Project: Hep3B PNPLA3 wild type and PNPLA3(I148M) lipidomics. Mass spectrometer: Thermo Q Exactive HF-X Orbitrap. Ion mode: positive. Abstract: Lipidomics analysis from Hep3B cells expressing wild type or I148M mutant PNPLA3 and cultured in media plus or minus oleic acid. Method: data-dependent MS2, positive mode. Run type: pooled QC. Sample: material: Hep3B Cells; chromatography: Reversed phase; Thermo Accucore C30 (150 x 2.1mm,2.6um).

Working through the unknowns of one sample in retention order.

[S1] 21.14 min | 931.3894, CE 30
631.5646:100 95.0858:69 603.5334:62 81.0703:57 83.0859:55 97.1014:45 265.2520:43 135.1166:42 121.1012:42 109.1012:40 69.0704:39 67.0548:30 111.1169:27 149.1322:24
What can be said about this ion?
Unknown. The spectrum may be mixed.

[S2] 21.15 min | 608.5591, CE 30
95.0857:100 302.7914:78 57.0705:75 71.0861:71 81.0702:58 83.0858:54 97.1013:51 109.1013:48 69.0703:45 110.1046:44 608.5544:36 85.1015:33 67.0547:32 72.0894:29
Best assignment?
Unassigned.

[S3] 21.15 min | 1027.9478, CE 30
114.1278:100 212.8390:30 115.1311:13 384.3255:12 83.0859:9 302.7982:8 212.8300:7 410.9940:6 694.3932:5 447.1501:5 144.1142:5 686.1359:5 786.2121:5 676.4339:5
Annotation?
Unknown.
